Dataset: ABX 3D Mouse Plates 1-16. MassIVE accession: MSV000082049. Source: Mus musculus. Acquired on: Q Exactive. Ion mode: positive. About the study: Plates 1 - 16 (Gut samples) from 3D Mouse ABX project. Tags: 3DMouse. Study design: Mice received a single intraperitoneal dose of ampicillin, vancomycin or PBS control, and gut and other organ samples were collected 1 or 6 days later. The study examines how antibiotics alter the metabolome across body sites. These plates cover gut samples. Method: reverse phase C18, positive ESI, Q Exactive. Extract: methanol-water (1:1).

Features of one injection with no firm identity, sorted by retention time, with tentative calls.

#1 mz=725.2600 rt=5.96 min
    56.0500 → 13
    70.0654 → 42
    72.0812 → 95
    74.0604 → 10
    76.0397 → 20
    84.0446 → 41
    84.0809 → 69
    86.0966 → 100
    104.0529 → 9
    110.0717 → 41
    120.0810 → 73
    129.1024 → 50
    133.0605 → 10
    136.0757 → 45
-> Small ions: 136.0757 C8H10NO+, 129.1024 C6H13N2O+, 120.0810 C8H10N+, 110.0717 C5H8N3+, 86.0966 C5H12N+, 84.0809 C5H10N+, 84.0446 C4H6NO+, 76.0397 C2H6NO2+, 74.0604 C3H8NO+, 72.0812 C4H10N+, 70.0654 C4H8N+, 56.0500 C3H6N+. Commonly read as 136.0757 (tyrosine immonium), 120.0810 (phenylalanine immonium), 110.0717 (histidine immonium), though other structures fit. No formula scored well. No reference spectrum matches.

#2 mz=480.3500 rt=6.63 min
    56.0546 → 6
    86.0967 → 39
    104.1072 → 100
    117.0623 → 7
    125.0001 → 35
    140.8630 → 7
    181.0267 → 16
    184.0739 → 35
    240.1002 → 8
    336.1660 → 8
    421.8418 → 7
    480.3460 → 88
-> Small ions: 104.1072 C5H14NO+, 86.0967 C5H12N+. Commonly read as 104.1072 (choline), though other structures fit. No formula scored well. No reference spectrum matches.

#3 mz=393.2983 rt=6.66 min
    66.8889 → 7
    81.0704 → 9 <C6H9+>
    109.1016 → 8 <C8H13+>
    113.0000 → 9
    123.0443 → 68 <C7H7O2+>
    155.0106 → 11
    169.0264 → 17
    335.1674 → 9
    353.1801 → 12
    355.9819 → 8
    370.1629 → 12
    375.3296 → 10
    393.2982 → 100 <precursor>
-> Tentative composition C22H42NaO4+.
Chance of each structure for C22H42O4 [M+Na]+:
  Docosanedioate, O=C(O)CCCCCCCCCCCCCCCCCCCCC(=O)O, p=0.32
  2-(2-hydroxyethoxy)ethyl (Z)-octadec-9-enoate, CCCCCCCCC=CCCCCCCCC(=O)OCCOCCO, p=0.04
  none of these, p=0.64

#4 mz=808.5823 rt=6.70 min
    70.0655 → 41 <C4H8N+>
    72.0810 → 52 <C4H10N+>
    84.0444 → 10 <C4H6NO+>
    84.0810 → 15 <C5H10N+>
    86.0967 → 100 <C5H12N+>
    101.0712 → 9
    110.0715 → 12
    120.0811 → 26 <C8H10N+>
    129.1024 → 29
    133.0617 → 9 <C7H10NaO+>
    136.0757 → 9 <C8H10NO+>
    146.9822 → 65 <C2H5NaO4P+>
    332.7735 → 7
    494.3800 → 8
-> A weak lead: PC 36:2, C44H84NO8P, [M+Na]+.

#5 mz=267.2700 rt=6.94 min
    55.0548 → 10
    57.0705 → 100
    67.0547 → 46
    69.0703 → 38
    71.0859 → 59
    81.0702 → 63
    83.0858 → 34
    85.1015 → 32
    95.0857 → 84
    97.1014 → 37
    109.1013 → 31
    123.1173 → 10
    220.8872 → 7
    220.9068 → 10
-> Small ions: 123.1173 C9H15+, 109.1013 C8H13+, 97.1014 C7H13+, 95.0857 C7H11+, 85.1015 C6H13+, 83.0858 C6H11+, 81.0702 C6H9+, 71.0859 C5H11+, 69.0703 C5H9+, 67.0547 C5H7+, 57.0705 C4H9+, 55.0548 C4H7+. No formula scored well. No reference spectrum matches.

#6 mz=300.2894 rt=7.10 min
    57.0705 → 5 <C4H9+>
    58.0657 → 41 <C3H8N+>
    71.0860 → 6 <C5H11+>
    76.0760 → 100 <C3H10NO+>
    300.2905 → 11 <precursor>
-> Tentatively N-(2-hydroxypropyl)pentadecanamide, CCCCCCCCCCCCCCC(=O)NCC(C)O or a related isomer (C18H37NO2, [M+H]+). Class: Fatty Acyls.
Chance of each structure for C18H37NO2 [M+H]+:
  N-(2-hydroxypropyl)pentadecanamide, CCCCCCCCCCCCCCC(=O)NCC(C)O, p=0.68
  N-(3-hydroxypropyl)pentadecanamide, CCCCCCCCCCCCCCC(=O)NCCCO, p=0.13
  none of these, p=0.19

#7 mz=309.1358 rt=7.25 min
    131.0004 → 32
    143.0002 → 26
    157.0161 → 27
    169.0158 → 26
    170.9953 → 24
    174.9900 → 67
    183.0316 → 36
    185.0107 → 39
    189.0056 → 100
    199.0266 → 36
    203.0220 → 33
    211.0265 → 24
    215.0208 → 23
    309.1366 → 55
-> Likely nickel adduct ion: NiC16H27O2+.

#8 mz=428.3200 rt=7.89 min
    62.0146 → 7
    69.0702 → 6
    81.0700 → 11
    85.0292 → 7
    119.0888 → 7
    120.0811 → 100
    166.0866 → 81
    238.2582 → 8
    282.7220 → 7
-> Small ions: 120.0811 C8H10N+, 85.0292 C4H5O2+, 81.0700 C6H9+, 69.0702 C5H9+. Commonly read as 120.0811 (phenylalanine immonium), though other structures fit. Ranked ion formulas (unconfirmed): C24H46NO3S+, score 0.37. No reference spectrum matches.

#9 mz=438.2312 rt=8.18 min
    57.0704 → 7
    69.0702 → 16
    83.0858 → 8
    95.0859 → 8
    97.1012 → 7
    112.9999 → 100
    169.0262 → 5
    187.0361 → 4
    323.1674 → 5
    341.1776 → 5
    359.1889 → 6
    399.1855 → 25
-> Small ions: 97.1012 C7H13+, 95.0859 C7H11+, 83.0858 C6H11+, 69.0702 C5H9+, 57.0704 C4H9+. No formula scored well. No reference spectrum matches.

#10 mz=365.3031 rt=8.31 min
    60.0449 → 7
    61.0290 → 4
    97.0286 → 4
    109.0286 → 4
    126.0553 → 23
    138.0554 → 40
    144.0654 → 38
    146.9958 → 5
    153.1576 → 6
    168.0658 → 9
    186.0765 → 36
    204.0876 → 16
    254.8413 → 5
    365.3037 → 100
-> Small ions: 144.0654 C6H10NO3+, 138.0554 C7H8NO2+, 126.0553 C6H8NO2+, 109.0286 C6H5O2+, 97.0286 C5H5O2+, 61.0290 C2H5O2+, 60.0449 C2H6NO+. No formula scored well. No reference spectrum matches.

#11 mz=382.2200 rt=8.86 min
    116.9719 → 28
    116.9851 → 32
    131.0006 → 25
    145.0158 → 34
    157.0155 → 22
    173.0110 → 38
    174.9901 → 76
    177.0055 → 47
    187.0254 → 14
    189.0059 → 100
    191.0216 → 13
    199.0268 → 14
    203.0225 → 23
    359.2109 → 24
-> No formula scored well. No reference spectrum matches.

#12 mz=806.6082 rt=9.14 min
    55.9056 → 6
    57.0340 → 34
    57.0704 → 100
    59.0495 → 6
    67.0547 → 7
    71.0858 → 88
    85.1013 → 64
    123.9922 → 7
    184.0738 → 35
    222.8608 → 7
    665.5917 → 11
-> Mass differences fit C2H8NO4P to 665.5917. Small ions: 85.1013 C6H13+, 71.0858 C5H11+, 67.0547 C5H7+, 59.0495 C3H7O+, 57.0704 C4H9+, 57.0340 C3H5O+. No formula scored well. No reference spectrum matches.
